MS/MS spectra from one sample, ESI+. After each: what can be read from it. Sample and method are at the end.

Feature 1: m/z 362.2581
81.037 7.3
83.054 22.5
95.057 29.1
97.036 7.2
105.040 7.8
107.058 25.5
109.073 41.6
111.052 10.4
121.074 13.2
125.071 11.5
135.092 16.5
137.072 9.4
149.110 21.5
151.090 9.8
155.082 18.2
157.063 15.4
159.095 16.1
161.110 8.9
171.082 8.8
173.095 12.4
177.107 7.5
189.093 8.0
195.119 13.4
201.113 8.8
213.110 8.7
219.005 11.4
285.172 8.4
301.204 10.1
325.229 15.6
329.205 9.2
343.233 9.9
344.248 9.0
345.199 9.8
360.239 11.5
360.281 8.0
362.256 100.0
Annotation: Precursor loses H2O to 344.248. By mass alone: 155.082 C7H11N2O2+, 135.092 C8H11N2+. Formula: undetermined. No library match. Retention time: 4.5 min.

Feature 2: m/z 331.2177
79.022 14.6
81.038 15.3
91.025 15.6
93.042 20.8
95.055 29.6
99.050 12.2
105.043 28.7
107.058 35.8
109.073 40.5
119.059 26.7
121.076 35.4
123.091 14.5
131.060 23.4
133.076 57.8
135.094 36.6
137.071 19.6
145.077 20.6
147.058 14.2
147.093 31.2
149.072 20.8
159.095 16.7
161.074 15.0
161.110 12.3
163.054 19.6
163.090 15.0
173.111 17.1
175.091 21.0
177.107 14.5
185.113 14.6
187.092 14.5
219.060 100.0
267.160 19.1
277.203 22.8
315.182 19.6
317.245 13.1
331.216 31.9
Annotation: By mass alone: 133.076 C8H9N2+, 131.060 C8H7N2+, 121.076 C7H9N2+. Formula: undetermined. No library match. Retention time: 4.1 min.

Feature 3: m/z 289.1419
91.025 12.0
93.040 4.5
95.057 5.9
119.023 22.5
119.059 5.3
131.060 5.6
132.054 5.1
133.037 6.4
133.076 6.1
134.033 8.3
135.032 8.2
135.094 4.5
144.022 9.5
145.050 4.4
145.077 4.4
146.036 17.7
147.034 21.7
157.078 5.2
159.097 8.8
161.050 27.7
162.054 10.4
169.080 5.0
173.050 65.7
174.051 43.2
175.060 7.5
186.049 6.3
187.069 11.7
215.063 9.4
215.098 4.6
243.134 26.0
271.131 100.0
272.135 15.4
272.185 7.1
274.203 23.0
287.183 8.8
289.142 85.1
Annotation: Precursor loses H2O to 271.131. By mass alone: 133.076 C8H9N2+, 131.060 C8H7N2+. Formula: undetermined. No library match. Retention time: 3.7 min.

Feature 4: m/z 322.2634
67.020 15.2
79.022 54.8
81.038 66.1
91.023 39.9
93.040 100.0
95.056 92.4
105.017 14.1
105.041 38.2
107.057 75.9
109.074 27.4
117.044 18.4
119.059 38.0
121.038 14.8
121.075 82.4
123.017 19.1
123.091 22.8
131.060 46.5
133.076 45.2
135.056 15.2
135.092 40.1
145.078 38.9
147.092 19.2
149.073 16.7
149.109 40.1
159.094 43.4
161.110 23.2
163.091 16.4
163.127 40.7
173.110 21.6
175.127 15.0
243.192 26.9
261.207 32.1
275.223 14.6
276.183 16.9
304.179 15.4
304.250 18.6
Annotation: By mass alone: 117.044 C7H5N2+. Formula: undetermined. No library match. Retention time: 4.5 min.

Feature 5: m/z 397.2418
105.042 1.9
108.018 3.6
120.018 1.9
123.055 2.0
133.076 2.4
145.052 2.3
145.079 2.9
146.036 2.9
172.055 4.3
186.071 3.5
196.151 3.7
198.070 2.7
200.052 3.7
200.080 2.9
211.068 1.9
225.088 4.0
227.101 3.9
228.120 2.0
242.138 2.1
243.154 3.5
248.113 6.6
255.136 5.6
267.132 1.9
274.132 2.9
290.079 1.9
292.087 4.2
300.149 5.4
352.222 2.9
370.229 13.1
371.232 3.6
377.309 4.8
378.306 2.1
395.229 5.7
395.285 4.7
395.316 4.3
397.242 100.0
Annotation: Precursor loses HCN to 370.229. By mass alone: 133.076 C8H9N2+. Formula: undetermined. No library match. Retention time: 3.9 min.

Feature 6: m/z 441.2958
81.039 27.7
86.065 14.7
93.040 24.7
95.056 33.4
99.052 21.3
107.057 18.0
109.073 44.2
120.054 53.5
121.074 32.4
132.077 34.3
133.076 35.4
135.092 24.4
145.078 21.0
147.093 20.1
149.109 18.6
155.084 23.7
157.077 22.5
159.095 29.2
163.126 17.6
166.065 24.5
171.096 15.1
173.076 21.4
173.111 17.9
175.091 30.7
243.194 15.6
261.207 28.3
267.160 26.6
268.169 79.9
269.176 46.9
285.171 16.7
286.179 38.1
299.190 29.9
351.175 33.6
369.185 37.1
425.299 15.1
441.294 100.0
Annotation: By mass alone: 135.092 C8H11N2+, 133.076 C8H9N2+. Formula: undetermined. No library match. Retention time: 4.4 min.

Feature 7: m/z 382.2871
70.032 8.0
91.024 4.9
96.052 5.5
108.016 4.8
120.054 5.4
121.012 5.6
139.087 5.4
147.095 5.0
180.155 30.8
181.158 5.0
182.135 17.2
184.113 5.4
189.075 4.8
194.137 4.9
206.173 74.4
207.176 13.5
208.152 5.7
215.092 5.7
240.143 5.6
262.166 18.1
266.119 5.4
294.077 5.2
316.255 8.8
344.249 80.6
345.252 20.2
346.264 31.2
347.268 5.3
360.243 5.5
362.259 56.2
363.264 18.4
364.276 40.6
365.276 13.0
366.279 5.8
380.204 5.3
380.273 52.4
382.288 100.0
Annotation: Precursor loses H2O to 364.276, 2 H2O to 346.264. By mass alone: 139.087 C7H11N2O+. Formula: undetermined. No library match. Retention time: 3.6 min.

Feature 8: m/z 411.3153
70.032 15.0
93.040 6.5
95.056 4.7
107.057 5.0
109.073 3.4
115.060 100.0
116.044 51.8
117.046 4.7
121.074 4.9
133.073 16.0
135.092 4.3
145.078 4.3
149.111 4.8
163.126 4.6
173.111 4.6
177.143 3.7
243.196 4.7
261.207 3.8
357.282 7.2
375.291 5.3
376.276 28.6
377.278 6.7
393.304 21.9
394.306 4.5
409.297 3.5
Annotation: Precursor loses H2O to 393.304, H2O + NH3 to 376.276. Formula: undetermined. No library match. Retention time: 4.0 min.

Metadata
Organism: Agaricus californicus
MS platform: impact HD
Setting: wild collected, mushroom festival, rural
Extract: methanol
Material: mushroom fruiting body tissue
Title: Mount Pisgah Mushrooms 2019 Samples
Keywords: Mushrooms, Mount Pisgah
MassIVE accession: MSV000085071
